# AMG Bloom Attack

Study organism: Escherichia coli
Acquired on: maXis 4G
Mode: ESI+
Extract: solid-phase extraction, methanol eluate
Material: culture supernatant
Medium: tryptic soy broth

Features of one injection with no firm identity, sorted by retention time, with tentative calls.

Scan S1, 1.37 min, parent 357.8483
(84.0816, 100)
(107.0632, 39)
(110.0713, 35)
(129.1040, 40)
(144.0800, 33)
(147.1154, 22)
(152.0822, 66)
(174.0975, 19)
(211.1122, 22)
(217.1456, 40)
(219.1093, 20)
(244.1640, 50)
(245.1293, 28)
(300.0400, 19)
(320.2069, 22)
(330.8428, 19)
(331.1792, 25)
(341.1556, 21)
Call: Low-mass fragments fit 84.0816 C5H10N+. Possible markers: 84.0816 (lysine or pipecolate immonium). No confident formula. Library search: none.

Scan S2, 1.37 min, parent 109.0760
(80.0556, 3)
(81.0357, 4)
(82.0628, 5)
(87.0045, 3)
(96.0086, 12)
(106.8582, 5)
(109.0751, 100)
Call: Ion formula probably C6H9N2+.

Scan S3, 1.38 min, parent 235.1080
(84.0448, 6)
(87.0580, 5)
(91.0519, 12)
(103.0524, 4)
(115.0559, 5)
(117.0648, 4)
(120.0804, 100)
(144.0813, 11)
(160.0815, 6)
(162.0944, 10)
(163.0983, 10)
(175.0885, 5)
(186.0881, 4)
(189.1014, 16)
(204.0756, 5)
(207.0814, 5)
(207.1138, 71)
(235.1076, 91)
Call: Ion C12H15N2O3+, likely [M+H]+ of C12H14N2O3; structure open. Estimated probability 0.76.
Assigned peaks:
  84.0448 C4H6NO+
  103.0524 C8H7+
  117.0648 C4H9N2O2+
  120.0804 C8H10N+
  144.0813 C10H10N+
  189.1014 C11H13N2O+
  207.1138 C11H15N2O2+
  235.1076 C12H15N2O3+ (precursor)
